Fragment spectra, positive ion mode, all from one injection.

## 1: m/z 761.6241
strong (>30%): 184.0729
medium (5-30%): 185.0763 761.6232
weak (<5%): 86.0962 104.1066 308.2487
Probably PC O-35:1, C43H86NO7P, as [M+H]+. The selected precursor is its M+1 isotope peak. Confidence 0.86.

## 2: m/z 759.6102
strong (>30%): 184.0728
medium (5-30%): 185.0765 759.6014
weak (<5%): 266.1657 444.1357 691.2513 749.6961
Ion formula probably C43H85NO7P+.

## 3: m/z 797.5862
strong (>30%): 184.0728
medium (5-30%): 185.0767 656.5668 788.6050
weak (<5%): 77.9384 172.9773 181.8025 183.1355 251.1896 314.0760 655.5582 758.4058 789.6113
The ion is C45H83NO8P+. The selected precursor is its M+1 isotope peak. Confidence 0.98.

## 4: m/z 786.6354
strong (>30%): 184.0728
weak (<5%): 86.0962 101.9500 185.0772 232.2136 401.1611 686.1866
Ion formula probably C45H89NO7P+. Confidence 0.88.
Annotated peaks: 184.0728 C5H15NO4P+

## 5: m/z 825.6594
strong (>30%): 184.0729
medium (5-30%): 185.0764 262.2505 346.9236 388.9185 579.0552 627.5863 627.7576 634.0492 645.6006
Probably PC O-40:4, C48H90NO7P, as [M+H]+. The selected precursor is its M+1 isotope peak. Confidence 0.76.

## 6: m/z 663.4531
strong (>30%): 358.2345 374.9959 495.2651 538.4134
[M+H]+ of C42H63O4P; a weak lead is Tris(2,4-di-tert-butylphenyl)phosphate, CC(C)(C)c1ccc(OP(=O)(Oc2ccc(C(C)(C)C)cc2C(C)(C)C)Oc2ccc(C(C)(C)C)cc2C(C)(C)C)c(C(C)(C)C)c1 or something close to it. This scan alone may not settle the call. Confidence 0.56.
Annotated peaks: 495.2651 C30H40O4P+
Chance of each structure for C42H63O4P [M+H]+: Tris(2,4-di-tert-butylphenyl)phosphate, CC(C)(C)c1ccc(OP(=O)(Oc2ccc(C(C)(C)C)cc2C(C)(C)C)Oc2ccc(C(C)(C)C)cc2C(C)(C)C)c(C(C)(C)C)c1 37%; tris(2,5-ditert-butylphenyl) phosphate, CC(C)(C)c1ccc(C(C)(C)C)c(OP(=O)(Oc2cc(C(C)(C)C)ccc2C(C)(C)C)Oc2cc(C(C)(C)C)ccc2C(C)(C)C)c1 4%; none of these 59%

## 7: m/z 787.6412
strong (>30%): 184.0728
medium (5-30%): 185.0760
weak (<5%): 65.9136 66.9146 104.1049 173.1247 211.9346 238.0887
Ion formula probably C45H89NO7P+.

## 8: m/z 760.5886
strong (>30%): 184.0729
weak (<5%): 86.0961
Likely formula C42H82NO8P ([M+H]+, ion C42H83NO8P+). This scan alone may not settle the call. Confidence 0.76.
Annotated peaks: 184.0729 C5H15NO4P+

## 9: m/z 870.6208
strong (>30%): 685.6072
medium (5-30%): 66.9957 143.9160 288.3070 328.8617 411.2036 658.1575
Ion formula probably C46H90NNaO10P+. This ion alone may not settle the call. Confidence 0.77.
Annotated peaks: 685.6072 C43H82NaO4+

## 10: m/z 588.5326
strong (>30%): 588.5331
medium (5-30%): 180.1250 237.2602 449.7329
The ion is C36H71NNaO3+. This ion alone may not settle the call.

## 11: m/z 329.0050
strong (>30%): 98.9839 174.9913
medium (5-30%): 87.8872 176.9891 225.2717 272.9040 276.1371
Ion formula probably C9H19Cl3O4P+. The selected precursor is its M+2 isotope peak.

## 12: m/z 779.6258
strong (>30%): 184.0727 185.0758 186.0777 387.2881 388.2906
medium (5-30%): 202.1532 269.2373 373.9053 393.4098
Ion formula probably C42H88N2O8P+. Confidence 0.65.
Annotated peaks: 184.0727 C5H15NO4P+; 387.2881 C25H39O3+

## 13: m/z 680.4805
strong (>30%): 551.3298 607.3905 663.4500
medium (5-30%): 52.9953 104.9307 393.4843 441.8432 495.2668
[M+NH4]+ of C42H63O4P; best candidate, uncertain: Tris(2,4-di-tert-butylphenyl)phosphate, CC(C)(C)c1ccc(OP(=O)(Oc2ccc(C(C)(C)C)cc2C(C)(C)C)Oc2ccc(C(C)(C)C)cc2C(C)(C)C)c(C(C)(C)C)c1. Class: Organic phosphoric acids and derivatives. This scan alone may not settle the call. Confidence 0.68.
Annotated peaks: 607.3905 C38H56O4P+ (loss of C4H11N); 663.4500 C42H64O4P+ (loss of NH3)
Chance of each structure for C42H63O4P [M+NH4]+: Tris(2,4-di-tert-butylphenyl)phosphate, CC(C)(C)c1ccc(OP(=O)(Oc2ccc(C(C)(C)C)cc2C(C)(C)C)Oc2ccc(C(C)(C)C)cc2C(C)(C)C)c(C(C)(C)C)c1 68%; tris(3,5-ditert-butylphenyl) phosphate, CC(C)(C)c1cc(OP(=O)(Oc2cc(C(C)(C)C)cc(C(C)(C)C)c2)Oc2cc(C(C)(C)C)cc(C(C)(C)C)c2)cc(C(C)(C)C)c1 3%; none of these 29%

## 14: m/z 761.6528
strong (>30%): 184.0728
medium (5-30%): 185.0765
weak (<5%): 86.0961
Likely formula C43H89N2O6P ([M+H]+, ion C43H90N2O6P+). Confidence 0.88.
Annotated peaks: 184.0728 C5H15NO4P+

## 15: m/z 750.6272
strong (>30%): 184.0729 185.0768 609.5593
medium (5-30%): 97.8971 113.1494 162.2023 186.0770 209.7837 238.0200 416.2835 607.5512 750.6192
Probably PE O-37:0, C42H86NO7P, as [M+H]+. The selected precursor is its M+2 isotope peak. Confidence 0.74.

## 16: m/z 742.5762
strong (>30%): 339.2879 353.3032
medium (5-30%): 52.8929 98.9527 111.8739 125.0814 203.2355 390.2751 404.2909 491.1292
Probably PC O-32:0, C40H82NO7P, as [M+Na]+. This ion alone may not settle the call. Confidence 0.75.
Annotated peaks: 339.2879 C21H39O3+; 353.3032 C22H41O3+

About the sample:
Organism or sample type: Homo sapiens
Instrument: Thermo Q Exactive Orbitrap
Sample metadata: material: prostate cancer cells; strain: CWR22res; extract: butanol-methanol 1:1; genotype: THEM6 overexpression; condition: CWR22res_T6_OE; chromatography: Reversed phase; Acquity CSH C18 (100 x 2.1mm, 1.7um)
Data set: THEM6-mediated lipid remodelling sustains stress resistance in cancer (Part 3)
Repository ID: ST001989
